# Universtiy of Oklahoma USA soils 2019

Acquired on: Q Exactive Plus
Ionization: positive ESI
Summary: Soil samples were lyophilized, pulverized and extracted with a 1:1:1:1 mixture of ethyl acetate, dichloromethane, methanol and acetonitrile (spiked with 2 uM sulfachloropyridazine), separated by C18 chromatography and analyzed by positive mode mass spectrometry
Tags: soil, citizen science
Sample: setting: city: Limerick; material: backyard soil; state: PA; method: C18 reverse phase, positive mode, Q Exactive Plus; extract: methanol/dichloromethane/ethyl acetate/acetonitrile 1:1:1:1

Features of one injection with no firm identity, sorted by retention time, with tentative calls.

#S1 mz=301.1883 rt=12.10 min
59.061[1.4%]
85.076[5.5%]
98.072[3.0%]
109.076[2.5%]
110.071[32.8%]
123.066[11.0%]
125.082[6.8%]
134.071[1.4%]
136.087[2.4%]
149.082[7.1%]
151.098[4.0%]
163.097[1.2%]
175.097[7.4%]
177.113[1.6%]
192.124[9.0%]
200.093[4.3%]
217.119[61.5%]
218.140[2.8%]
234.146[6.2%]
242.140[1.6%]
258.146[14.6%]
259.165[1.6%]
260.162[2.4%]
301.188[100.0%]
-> Best ion formula, uncertain: C14H21N8+. Confidence 0.66.
Peak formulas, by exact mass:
  85.076: C4H9N2+
  98.072: C4H8N3+
  109.076: C6H9N2+
  110.071: C5H8N3+
  123.066: C5H7N4+
  125.082: C5H9N4+
  149.082: C7H9N4+
  151.098: C7H11N4+
  175.097: C9H11N4+
  192.124: C9H14N5+
  200.093: C10H10N5+
  217.119: C10H13N6+ loss of C4H8N2
  218.140: C11H16N5+ loss of C3H5N3
  234.146: C10H16N7+ loss of C4H5N
  258.146: C12H16N7+ loss of C2H5N
  301.188: C14H21N8+ precursor

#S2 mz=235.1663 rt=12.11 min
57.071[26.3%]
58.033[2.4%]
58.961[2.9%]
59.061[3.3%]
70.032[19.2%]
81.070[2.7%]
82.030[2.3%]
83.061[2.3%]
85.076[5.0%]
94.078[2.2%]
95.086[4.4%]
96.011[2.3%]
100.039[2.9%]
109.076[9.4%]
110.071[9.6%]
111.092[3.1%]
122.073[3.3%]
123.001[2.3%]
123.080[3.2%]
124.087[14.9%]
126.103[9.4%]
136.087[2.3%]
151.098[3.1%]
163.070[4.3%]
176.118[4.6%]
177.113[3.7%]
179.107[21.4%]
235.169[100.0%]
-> By mass alone: 151.098 C7H11N4+, 136.087 C7H10N3+, 126.103 C6H12N3+, 124.087 C6H10N3+, 110.071 C5H8N3+, 95.086 C7H11+, 85.076 C4H9N2+, 81.070 C6H9+, 59.061 C2H7N2+, 57.071 C4H9+. No formula scored well. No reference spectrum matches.

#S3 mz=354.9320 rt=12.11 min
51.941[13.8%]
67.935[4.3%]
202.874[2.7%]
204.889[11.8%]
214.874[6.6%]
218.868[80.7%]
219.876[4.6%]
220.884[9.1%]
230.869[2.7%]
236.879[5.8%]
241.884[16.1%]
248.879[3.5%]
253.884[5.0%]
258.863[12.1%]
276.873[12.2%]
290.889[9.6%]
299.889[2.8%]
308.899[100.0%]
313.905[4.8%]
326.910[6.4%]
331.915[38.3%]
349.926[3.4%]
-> Likely inorganic or metal-containing ion. Confidence 0.80.
